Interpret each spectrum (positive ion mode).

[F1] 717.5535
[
184.073 <100> <C5H15NO4P+>
450.802 <2>
]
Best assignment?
Ion formula probably C39H78N2O7P+.

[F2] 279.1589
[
57.070 <4> <C4H9+>
149.023 <100> <C8H5O3+>
167.034 <3>
180.905 <3>
]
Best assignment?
Tentatively MEHP, CCCCC(CC)COC(=O)c1ccccc1C(=O)O (C16H22O4, [M+H]+). Likely class: Benzene and substituted derivatives.
Possible structures for C16H22O4 [M+H]+ (probability): MEHP, CCCCC(CC)COC(=O)c1ccccc1C(=O)O, p=65% | Octyl hydrogen phthalate, CCCCCCCCOC(=O)c1ccccc1C(=O)O, p=4% | none of these, p=31%

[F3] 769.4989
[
76.921 <13>
120.966 <85>
161.037 <13>
311.258 <60> <C19H35O3+>
339.288 <77>
366.869 <14>
431.217 <100> <C19H37NaO7P+>
459.248 <92> <C21H41NaO7P+>
]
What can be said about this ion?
Ion formula probably C40H75NaO10P+.

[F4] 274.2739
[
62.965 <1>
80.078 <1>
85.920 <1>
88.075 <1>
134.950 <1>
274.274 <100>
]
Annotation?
Ion formula C16H36NO2+; adduct and structure open.

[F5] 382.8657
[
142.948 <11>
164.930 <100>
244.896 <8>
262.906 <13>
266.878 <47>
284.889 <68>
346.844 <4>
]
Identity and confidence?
Likely inorganic or metal-containing ion.

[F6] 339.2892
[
57.070 <20> <C4H9+>
67.054 <7> <C5H7+>
69.070 <27> <C5H9+>
70.073 <6>
71.086 <22> <C5H11+>
81.070 <36> <C6H9+>
83.086 <43> <C6H11+>
84.089 <14>
85.101 <8> <C6H13+>
95.086 <28> <C7H11+>
96.089 <6>
97.101 <41> <C7H13+>
98.105 <7>
100.076 <7>
109.101 <28> <C8H13+>
110.105 <6>
111.117 <32> <C8H15+>
112.120 <8>
114.091 <13>
121.101 <15> <C9H13+>
135.117 <23> <C10H15+>
136.120 <12>
149.133 <17> <C11H17+>
150.136 <13>
163.148 <7> <C12H19+>
304.308 <51>
322.319 <63>
339.290 <100> <precursor>
]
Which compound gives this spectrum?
Ion formula C21H39O3+; adduct and structure open.

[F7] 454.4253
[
57.070 <5> <C4H9+>
71.086 <7> <C5H11+>
85.101 <5> <C6H13+>
88.968 <4>
129.013 <4>
138.128 <10> <C9H16N+>
166.123 <49> <C10H16NO+>
184.133 <100> <C10H18NO2+>
244.792 <4>
270.318 <5>
436.415 <56> <C28H54NO2+>
]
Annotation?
[M+H]+ of C28H55NO3; a weak lead is 10-(octadecylamino)-10-oxodecanoic acid, CCCCCCCCCCCCCCCCCCNC(=O)CCCCCCCCC(=O)O or something close to it.
Possible structures for C28H55NO3 [M+H]+ (probability): 10-(octadecylamino)-10-oxodecanoic acid, CCCCCCCCCCCCCCCCCCNC(=O)CCCCCCCCC(=O)O, p=70% | none of these, p=30%

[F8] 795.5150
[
59.049 <36> <C3H7O+>
67.005 <15>
99.972 <14>
120.966 <24>
166.014 <16>
168.988 <14>
177.076 <15> <C7H13O5+>
253.254 <17> <C17H33O+>
272.024 <16>
337.273 <38> <C21H37O3+>
339.289 <73> <C21H39O3+>
339.965 <17>
359.256 <23> <C21H36NaO3+>
365.188 <18>
404.434 <17>
431.217 <21> <C19H37NaO7P+>
457.233 <70>
459.250 <100>
474.894 <17>
485.267 <21> <C25H42O7P+>
]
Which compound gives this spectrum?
Ion formula probably C42H77NaO10P+.

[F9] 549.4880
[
51.933 <5>
57.070 <8> <C4H9+>
69.070 <8> <C5H9+>
71.086 <7> <C5H11+>
72.021 <6>
81.070 <13> <C6H9+>
85.101 <8> <C6H13+>
86.923 <6>
91.107 <7>
95.086 <15> <C7H11+>
97.101 <12> <C7H13+>
98.019 <6>
104.016 <6>
109.101 <7> <C8H13+>
121.102 <9> <C9H13+>
125.109 <7>
168.996 <6>
546.580 <8>
549.487 <100> <precursor>
]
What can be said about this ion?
Ion formula probably C35H65O4+.

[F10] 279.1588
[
57.070 <4> <C4H9+>
149.023 <100> <C8H5O3+>
180.904 <3>
205.086 <2>
]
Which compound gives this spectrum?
[M+H]+ of C16H22O4; a weak lead is Dibutyl phthalate, CCCCOC(=O)c1ccccc1C(=O)OCCCC or something close to it.
Possible structures for C16H22O4 [M+H]+ (probability): Dibutyl phthalate, CCCCOC(=O)c1ccccc1C(=O)OCCCC, p=67% | Diisobutyl phthalate, CC(C)COC(=O)c1ccccc1C(=O)OCC(C)C, p=9% | none of these, p=24%

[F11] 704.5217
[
184.073 <100> <C5H15NO4P+>
185.077 <13>
186.077 <10>
]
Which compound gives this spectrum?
Ion C38H75NO8P+, likely [M+H]+ of C38H74NO8P; structure open.

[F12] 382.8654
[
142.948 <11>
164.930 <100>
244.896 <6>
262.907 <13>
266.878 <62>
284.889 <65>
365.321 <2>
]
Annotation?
Likely inorganic or metal-containing ion.

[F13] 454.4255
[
71.027 <4>
71.085 <7> <C5H11+>
75.012 <4>
85.101 <8> <C6H13+>
114.856 <5>
138.127 <11> <C9H16N+>
166.122 <55> <C10H16NO+>
170.820 <5>
184.133 <100> <C10H18NO2+>
191.084 <5>
257.762 <6>
270.315 <9> <C18H40N+>
294.193 <5>
436.414 <51> <C28H54NO2+>
]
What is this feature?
[M+H]+ of C28H55NO3; a weak lead is 10-(octadecylamino)-10-oxodecanoic acid, CCCCCCCCCCCCCCCCCCNC(=O)CCCCCCCCC(=O)O or something close to it.
Possible structures for C28H55NO3 [M+H]+ (probability): 10-(octadecylamino)-10-oxodecanoic acid, CCCCCCCCCCCCCCCCCCNC(=O)CCCCCCCCC(=O)O, p=69% | none of these, p=31%

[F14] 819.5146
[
117.933 <15>
253.177 <17> <C13H26NaO3+>
428.061 <17>
459.250 <18>
481.231 <100> <C23H39NaO7P+>
513.752 <20>
591.383 <17> <C34H56O6P+>
749.733 <17>
]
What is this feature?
Ion formula probably C44H77NaO10P+. A better scan would help confirm this.

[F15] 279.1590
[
57.070 <5> <C4H9+>
149.023 <100> <C8H5O3+>
167.034 <3>
180.904 <3>
205.086 <3>
]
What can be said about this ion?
Ion C16H23O4+, likely [M+H]+ of C16H22O4; structure open.
Possible structures for C16H22O4 [M+H]+ (probability): Dibutyl phthalate, CCCCOC(=O)c1ccccc1C(=O)OCCCC, p=30% | Octyl hydrogen phthalate, CCCCCCCCOC(=O)c1ccccc1C(=O)O, p=11% | Diisobutyl phthalate, CC(C)COC(=O)c1ccccc1C(=O)OCC(C)C, p=9% | Butyl isobutyl phthalate, CCCCOC(=O)c1ccccc1C(=O)OCC(C)C, p=5% | none of these, p=45%

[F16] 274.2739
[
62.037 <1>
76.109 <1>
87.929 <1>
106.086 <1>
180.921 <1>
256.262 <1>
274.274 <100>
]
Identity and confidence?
Ion formula probably C16H36NO2+.

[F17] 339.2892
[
57.034 <6> <C3H5O+>
57.070 <20> <C4H9+>
67.054 <8> <C5H7+>
69.070 <25> <C5H9+>
71.086 <18> <C5H11+>
81.070 <21> <C6H9+>
83.086 <36> <C6H11+>
85.101 <8> <C6H13+>
95.086 <35> <C7H11+>
97.065 <7> <C6H9O+>
97.101 <40> <C7H13+>
98.105 <14>
109.101 <28> <C8H13+>
111.081 <9> <C7H11O+>
111.117 <19> <C8H15+>
114.091 <13>
121.101 <27> <C9H13+>
123.117 <6> <C9H15+>
125.096 <6> <C8H13O+>
128.107 <6>
135.117 <18> <C10H15+>
149.133 <14> <C11H17+>
150.136 <6>
163.148 <8> <C12H19+>
184.170 <6>
304.308 <31>
322.318 <44>
339.289 <100> <precursor>
]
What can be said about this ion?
Ion formula C21H39O3+; adduct and structure open. Likely class: Glycerolipids. Possibly formed in the source.

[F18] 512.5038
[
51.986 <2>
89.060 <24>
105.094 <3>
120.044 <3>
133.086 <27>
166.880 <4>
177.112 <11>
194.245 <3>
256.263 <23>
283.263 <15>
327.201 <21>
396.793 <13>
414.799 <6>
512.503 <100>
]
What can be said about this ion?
Fragments with one fitting formula: 133.086 C6H13O3+, 89.060 C4H9O2+. Possible markers: 133.086 (polyethylene glycol unit), 89.060 (polyethylene glycol unit).

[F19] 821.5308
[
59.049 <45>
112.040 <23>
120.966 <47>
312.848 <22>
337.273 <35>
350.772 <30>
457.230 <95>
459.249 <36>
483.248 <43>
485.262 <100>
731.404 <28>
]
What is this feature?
Fragments with one fitting formula: 112.040 C5H6NO2+, 59.049 C3H7O+.

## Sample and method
Sample origin: Homo sapiens
Instrument: Thermo Q Exactive Orbitrap
Study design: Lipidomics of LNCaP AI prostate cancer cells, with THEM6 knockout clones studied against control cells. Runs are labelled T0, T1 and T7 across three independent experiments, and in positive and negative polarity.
Method: positive polarity, reversed-phase C18
Strain: LNCaP AI
Material: LNCaP AI cells
Extract: butanol-methanol (1:1)
Sample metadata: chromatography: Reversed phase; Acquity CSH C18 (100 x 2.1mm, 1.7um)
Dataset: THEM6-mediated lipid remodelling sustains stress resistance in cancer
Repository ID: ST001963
